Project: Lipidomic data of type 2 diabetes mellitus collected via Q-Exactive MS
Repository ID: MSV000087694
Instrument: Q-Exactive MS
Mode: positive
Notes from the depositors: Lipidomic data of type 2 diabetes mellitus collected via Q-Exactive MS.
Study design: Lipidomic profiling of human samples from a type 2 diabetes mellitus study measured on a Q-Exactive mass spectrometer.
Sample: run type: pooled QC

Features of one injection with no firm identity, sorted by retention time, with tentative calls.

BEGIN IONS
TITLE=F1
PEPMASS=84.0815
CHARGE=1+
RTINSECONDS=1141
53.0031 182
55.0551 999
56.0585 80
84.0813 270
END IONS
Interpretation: Ion formula probably C5H10N+.
Peak assignments: 84.0813 C5H10N+ precursor; 55.0551 C4H7+ (loss of CH3N)

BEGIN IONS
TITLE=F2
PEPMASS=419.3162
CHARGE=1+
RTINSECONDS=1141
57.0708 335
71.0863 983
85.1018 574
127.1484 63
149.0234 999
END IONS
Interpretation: Likely formula C26H42O4 ([M+H]+, ion C26H43O4+). Likely class: Benzene and substituted derivatives.
Chance of each structure for C26H42O4 [M+H]+: Diisononyl phthalate, CC(C)CCCCCCOC(=O)c1ccccc1C(=O)OCCCCCCC(C)C (0.30); Bis(3,5,5-trimethylhexyl) phthalate, CC(CCOC(=O)c1ccccc1C(=O)OCCC(C)CC(C)(C)C)CC(C)(C)C (0.05); bis(2,4-dimethylheptyl) benzene-1,2-dicarboxylate, CCCC(C)CC(C)COC(=O)c1ccccc1C(=O)OCC(C)CC(C)CCC (0.03); none of these (0.62)
Peak assignments: 149.0234 C8H5O3+; 127.1484 C9H19+; 85.1018 C6H13+; 71.0863 C5H11+; 57.0708 C4H9+

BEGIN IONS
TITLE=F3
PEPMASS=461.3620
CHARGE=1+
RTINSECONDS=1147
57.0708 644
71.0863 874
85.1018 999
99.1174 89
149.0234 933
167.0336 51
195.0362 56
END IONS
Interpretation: [M+H]+ of C29H48O4; a weak lead is CC(C)CCCCCCCCOC(=O)c1ccccc1C(=O)OCCCCCCCC(C)C or something close to it. Likely class: Benzene and substituted derivatives.
Chance of each structure for C29H48O4 [M+H]+: CC(C)CCCCCCCCOC(=O)c1ccccc1C(=O)OCCCCCCCC(C)C (0.16); 1-O-decyl 2-O-undecyl benzene-1,2-dicarboxylate, CCCCCCCCCCCOC(=O)c1ccccc1C(=O)OCCCCCCCCCC (0.08); CC(C)CCCCCCCCCCOC(=O)c1ccccc1C(=O)OCCCCCC(C)C (0.05); 1-O-decyl 2-O-(9-methyldecyl) benzene-1,2-dicarboxylate, CCCCCCCCCCOC(=O)c1ccccc1C(=O)OCCCCCCCCC(C)C (0.04); 2-O-(8-methylnonyl) 1-O-undecyl benzene-1,2-dicarboxylate, CCCCCCCCCCCOC(=O)c1ccccc1C(=O)OCCCCCCCC(C)C (0.03); none of these (0.64)
Peak assignments: 167.0336 C8H7O4+; 149.0234 C8H5O3+; 99.1174 C7H15+; 85.1018 C6H13+; 71.0863 C5H11+; 57.0708 C4H9+

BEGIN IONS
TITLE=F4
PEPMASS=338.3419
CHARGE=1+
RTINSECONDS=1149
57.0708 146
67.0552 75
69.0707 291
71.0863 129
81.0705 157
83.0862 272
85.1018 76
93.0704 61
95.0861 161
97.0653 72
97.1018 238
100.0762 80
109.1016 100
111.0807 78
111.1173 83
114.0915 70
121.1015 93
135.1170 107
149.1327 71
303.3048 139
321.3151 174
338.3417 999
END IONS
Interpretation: Likely formula C22H43NO ([M+H]+, ion C22H44NO+).
Peak assignments: 338.3417 C22H44NO+ precursor; 303.3048 C22H39+ (loss of H2O + NH3); 149.1327 C11H17+ (loss of C11H27NO); 135.1170 C10H15+; 121.1015 C9H13+; 114.0915 C6H12NO+; 111.1173 C8H15+; 111.0807 C7H11O+; 109.1016 C8H13+; 100.0762 C5H10NO+; 97.1018 C7H13+; 97.0653 C6H9O+; 95.0861 C7H11+; 93.0704 C7H9+; 85.1018 C6H13+; 83.0862 C6H11+; 81.0705 C6H9+; 71.0863 C5H11+; 69.0707 C5H9+; 67.0552 C5H7+; 57.0708 C4H9+

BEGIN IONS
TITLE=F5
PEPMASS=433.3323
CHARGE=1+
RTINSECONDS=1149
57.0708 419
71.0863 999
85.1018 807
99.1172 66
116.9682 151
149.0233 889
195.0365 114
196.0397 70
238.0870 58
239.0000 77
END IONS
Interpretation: Likely formula C27H44O4 ([M+H]+, ion C27H45O4+).
Chance of each structure for C27H44O4 [M+H]+: CC(C)CCCCCCCOC(=O)c1ccccc1C(=O)OCCCCCCC(C)C (0.14); 2-O-decyl 1-O-nonyl benzene-1,2-dicarboxylate, CCCCCCCCCCOC(=O)c1ccccc1C(=O)OCCCCCCCCC (0.09); none of these (0.77)
Peak assignments: 149.0233 C8H5O3+; 99.1172 C7H15+; 85.1018 C6H13+; 71.0863 C5H11+; 57.0708 C4H9+

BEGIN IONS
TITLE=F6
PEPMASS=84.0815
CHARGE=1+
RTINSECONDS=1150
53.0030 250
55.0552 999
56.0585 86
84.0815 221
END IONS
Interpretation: Ion formula probably C5H10N+.
Peak assignments: 84.0815 C5H10N+ precursor; 55.0552 C4H7+ (loss of CH3N)

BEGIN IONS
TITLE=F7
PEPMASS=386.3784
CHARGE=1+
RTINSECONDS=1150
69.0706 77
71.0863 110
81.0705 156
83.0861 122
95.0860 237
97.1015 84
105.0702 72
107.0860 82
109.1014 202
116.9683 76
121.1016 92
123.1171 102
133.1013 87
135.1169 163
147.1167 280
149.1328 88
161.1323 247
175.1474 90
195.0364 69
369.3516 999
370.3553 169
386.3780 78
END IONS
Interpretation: The ion is C27H48N+.
Peak assignments: 386.3780 C27H48N+ precursor; 161.1323 C12H17+; 149.1328 C11H17+; 147.1167 C11H15+; 135.1169 C10H15+; 133.1013 C10H13+; 123.1171 C9H15+; 121.1016 C9H13+; 109.1014 C8H13+; 107.0860 C8H11+; 105.0702 C8H9+; 97.1015 C7H13+; 95.0860 C7H11+; 83.0861 C6H11+; 81.0705 C6H9+; 71.0863 C5H11+; 69.0706 C5H9+

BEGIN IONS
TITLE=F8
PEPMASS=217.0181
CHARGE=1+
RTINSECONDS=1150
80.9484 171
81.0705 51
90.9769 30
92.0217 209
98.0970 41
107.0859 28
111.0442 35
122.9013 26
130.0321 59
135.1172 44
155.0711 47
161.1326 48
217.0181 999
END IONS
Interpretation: Reads as inorganic or metal-containing ion. This scan alone may not settle the call.
